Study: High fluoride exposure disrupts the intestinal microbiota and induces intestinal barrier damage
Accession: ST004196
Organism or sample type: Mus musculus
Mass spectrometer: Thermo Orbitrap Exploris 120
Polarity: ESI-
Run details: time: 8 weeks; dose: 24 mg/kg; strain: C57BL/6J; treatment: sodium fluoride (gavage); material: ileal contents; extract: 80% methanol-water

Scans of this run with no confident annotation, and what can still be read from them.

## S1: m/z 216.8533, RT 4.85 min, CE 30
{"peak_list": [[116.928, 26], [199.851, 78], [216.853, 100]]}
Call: Reads as inorganic or metal-containing ion.

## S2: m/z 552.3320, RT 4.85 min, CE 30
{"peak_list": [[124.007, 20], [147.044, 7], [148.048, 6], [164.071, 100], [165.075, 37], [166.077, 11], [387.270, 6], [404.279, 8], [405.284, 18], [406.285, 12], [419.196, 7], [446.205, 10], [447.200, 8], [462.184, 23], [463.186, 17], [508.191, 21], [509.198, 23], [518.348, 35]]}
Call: Best ion formula, uncertain: C33H46NO6-. Much of the strong signal is not assigned to this ion.

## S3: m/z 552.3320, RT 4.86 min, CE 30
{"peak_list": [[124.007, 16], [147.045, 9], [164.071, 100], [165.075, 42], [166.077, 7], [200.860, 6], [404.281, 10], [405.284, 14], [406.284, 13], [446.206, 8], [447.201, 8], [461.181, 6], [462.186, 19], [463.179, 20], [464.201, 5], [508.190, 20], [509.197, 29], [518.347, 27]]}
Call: Best ion formula, uncertain: C33H46NO6-. Much of the strong signal is not assigned to this ion.

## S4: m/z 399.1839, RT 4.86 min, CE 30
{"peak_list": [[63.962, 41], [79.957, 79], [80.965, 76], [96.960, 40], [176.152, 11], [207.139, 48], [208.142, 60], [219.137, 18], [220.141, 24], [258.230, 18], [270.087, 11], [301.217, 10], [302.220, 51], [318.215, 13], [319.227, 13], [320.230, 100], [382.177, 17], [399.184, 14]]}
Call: The ion is C20H31O6S-. This scan alone may not settle the call.

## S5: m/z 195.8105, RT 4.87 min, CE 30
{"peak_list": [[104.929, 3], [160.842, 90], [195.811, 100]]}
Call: Reads as inorganic or metal-containing ion. This scan alone may not settle the call.

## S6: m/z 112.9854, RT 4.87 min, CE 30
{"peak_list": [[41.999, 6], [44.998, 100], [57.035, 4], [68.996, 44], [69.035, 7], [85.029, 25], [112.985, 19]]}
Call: The ion is C2F3O2-. Much of the strong signal is not assigned to this ion.

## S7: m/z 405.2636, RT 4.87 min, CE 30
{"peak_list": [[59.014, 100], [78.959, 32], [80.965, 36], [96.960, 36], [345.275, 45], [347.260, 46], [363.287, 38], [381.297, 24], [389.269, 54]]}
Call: Best ion formula, uncertain: C24H37O5-. This scan alone may not settle the call. Much of the strong signal is not assigned to this ion.

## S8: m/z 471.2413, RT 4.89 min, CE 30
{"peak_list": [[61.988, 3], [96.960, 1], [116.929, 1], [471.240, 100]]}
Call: The ion is C24H39O7S-. This scan alone may not settle the call.

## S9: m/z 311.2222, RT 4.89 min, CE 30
{"peak_list": [[80.965, 4], [153.129, 3], [157.087, 10, "C8H13O3-"], [211.133, 7, "C12H19O3-"], [249.186, 3], [267.196, 100, "C16H27O3- loss of C2H4O"], [293.175, 31], [293.213, 31, "C18H29O3- loss of H2O"], [311.222, 87, "C18H31O4- precursor"]]}
Call: Likely formula C18H32O4 ([M-H]-, ion C18H31O4-). Likely class: Fatty Acyls.
Candidates for C18H32O4 [M-H]-, with the chance of each: 8-(3,5-dihydroxy-2-pent-2-enylcyclopentyl)octanoic acid, CCC=CCC1C(O)CC(O)C1CCCCCCCC(=O)O 0.13; CCCCCC=CCC1C(O)CC(O)C1CCCCC(=O)O 0.05; not listed 0.82

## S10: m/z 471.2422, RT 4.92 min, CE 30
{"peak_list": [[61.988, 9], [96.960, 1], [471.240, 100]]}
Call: The ion is C24H39O7S-. This scan alone may not settle the call.

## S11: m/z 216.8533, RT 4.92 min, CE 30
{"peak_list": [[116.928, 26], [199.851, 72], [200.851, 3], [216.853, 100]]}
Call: Reads as inorganic or metal-containing ion.

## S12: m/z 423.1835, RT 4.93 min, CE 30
{"peak_list": [[63.962, 36], [79.957, 100], [80.965, 75, "HO3S-"], [96.960, 31, "HO4S-"], [127.076, 11, "C7H11O2-"], [201.164, 10, "C15H21-"], [202.168, 12], [233.154, 18, "C15H21O2-"], [234.157, 20], [246.159, 12], [281.227, 10, "C21H29-"], [282.230, 25], [313.112, 10, "C15H21O5S-"], [314.114, 15], [326.219, 14], [344.231, 37], [406.175, 9], [423.183, 12, "C22H31O6S- precursor"]]}
Call: Likely formula C22H32O6S ([M-H]-, ion C22H31O6S-). This scan alone may not settle the call.

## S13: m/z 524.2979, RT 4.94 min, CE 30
{"peak_list": [[78.959, 13, "O3P-"], [96.960, 8], [116.928, 90], [152.996, 100, "C3H6O5P-"], [171.006, 4, "C3H8O6P-"], [437.266, 50, "C21H42O7P- loss of C3H5NO2"]]}
Call: A weak lead: LPS 18:0, C24H48NO9P, [M-H]-.

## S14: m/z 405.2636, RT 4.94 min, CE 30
{"peak_list": [[80.965, 1], [361.274, 1, "C23H37O3- loss of CO2"], [405.263, 100, "C24H37O5- precursor"]]}
Call: The ion is C24H37O5-. This scan alone may not settle the call.

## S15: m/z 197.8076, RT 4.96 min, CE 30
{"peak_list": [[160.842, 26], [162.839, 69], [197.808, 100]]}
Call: Reads as inorganic or metal-containing ion.

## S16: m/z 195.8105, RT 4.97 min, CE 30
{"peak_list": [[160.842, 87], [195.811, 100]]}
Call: Reads as inorganic or metal-containing ion. This scan alone may not settle the call.

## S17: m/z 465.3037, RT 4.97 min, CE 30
{"peak_list": [[96.960, 8, "HO4S-"], [419.282, 1], [465.303, 100, "C27H45O4S- precursor"]]}
Call: Likely cholesterol sulfate, CC(C)CCCC(C)C1CCC2C3CC=C4CC(OS(=O)(=O)O)CCC4(C)C3CCC12C or a close isomer (C27H46O4S, [M-H]-). Likely class: Steroids and steroid derivatives. This scan alone may not settle the call.
Candidates for C27H46O4S [M-H]-, with the chance of each: cholesterol sulfate, CC(C)CCCC(C)C1CCC2C3CC=C4CC(OS(=O)(=O)O)CCC4(C)C3CCC12C 0.45; CC(CCC(C)(C)C)C1CCC2C3CC=C4CC(OS(=O)(=O)O)CCC4(C)C3CCC12C 0.10; CC(C)CCCC(C)C1CC2C3CC=C4CC(OS(=O)(=O)O)CCC4(C)C3CCC2(C)C1 0.03; not listed 0.42

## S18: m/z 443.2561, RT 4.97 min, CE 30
{"peak_list": [[80.965, 5], [97.911, 4], [100.933, 8], [116.929, 7], [162.840, 13], [200.138, 5], [363.221, 13], [407.279, 100, "C24H39O5- loss of HCl"], [408.140, 5], [408.287, 6]]}
Call: Tentatively cholic acid, CC(CCC(=O)O)C1CCC2C3C(O)CC4CC(O)CCC4(C)C3CC(O)C12C (C24H40O5, [M+Cl]-). Likely class: Steroids and steroid derivatives.
Candidates for C24H40O5 [M+Cl]-, with the chance of each: cholic acid, CC(CCC(=O)O)C1CCC2C3C(O)CC4CC(O)CCC4(C)C3CC(O)C12C 0.61; 3alpha,11beta,12beta-Trihydroxy-5beta-cholan-24-oic Acid, CC(CCC(=O)O)C1CCC2C3CCC4CC(O)CCC4(C)C3C(O)C(O)C12C 0.07; Muricholic acid, CC(CCC(=O)O)C1CCC2C3C(O)C(O)C4CC(O)CCC4(C)C3CCC12C 0.07; 1,3,12-Trihydroxycholan-24-oic acid, CC(CCC(=O)O)C1CCC2C3CCC4CC(O)CC(O)C4(C)C3CC(O)C12C 0.05; CC(CCC(=O)O)C1CCC2C3C(O)CC4CC(O)CCC4(C)C3C(O)CC12C 0.04; not listed 0.16

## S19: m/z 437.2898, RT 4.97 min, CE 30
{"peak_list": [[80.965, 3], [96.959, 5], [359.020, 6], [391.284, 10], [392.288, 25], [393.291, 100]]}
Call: Best ion formula, uncertain: C25H41O6-. Much of the strong signal is not assigned to this ion.

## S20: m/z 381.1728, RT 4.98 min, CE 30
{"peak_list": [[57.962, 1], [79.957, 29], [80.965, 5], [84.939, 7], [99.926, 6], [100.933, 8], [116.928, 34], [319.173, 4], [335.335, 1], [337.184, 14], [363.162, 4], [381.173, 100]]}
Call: Reads as chromium adduct ion (CrC18H33O5-).

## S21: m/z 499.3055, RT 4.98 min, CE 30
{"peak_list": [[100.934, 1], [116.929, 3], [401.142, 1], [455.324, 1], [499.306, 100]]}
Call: The ion is C30H43O6-. This scan alone may not settle the call.

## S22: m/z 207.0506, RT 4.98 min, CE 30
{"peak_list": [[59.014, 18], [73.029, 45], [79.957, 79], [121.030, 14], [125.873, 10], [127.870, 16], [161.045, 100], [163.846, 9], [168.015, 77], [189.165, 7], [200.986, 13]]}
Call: The ion is C7H11O7-.

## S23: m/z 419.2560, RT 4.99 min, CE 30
{"peak_list": [[152.996, 13, "C3H6O5P-"], [283.264, 100, "C18H35O2-"]]}
Call: Tentatively CPA(18:0/0:0), CCCCCCCCCCCCCCCCCC(=O)OCC1COP(=O)(O)O1 or a related isomer (C21H41O6P, [M-H]-). Likely class: Glycerophospholipids.
Candidates for C21H41O6P [M-H]-, with the chance of each: CPA(18:0/0:0), CCCCCCCCCCCCCCCCCC(=O)OCC1COP(=O)(O)O1 0.59; not listed 0.41

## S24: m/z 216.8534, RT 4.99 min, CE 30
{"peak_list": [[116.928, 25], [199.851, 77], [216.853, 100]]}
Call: Reads as inorganic or metal-containing ion.

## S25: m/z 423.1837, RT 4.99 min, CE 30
{"peak_list": [[63.962, 39], [79.957, 100], [80.965, 70, "HO3S-"], [96.960, 26, "HO4S-"], [127.077, 11, "C7H11O2-"], [201.164, 10, "C15H21-"], [202.167, 11], [233.154, 19, "C15H21O2-"], [234.157, 28], [245.154, 8, "C16H21O2-"], [246.158, 11], [282.230, 25], [296.105, 9], [313.111, 10, "C15H21O5S-"], [314.114, 22], [326.220, 18], [344.230, 41], [406.176, 12]]}
Call: Likely formula C22H32O6S ([M-H]-, ion C22H31O6S-). This scan alone may not settle the call.
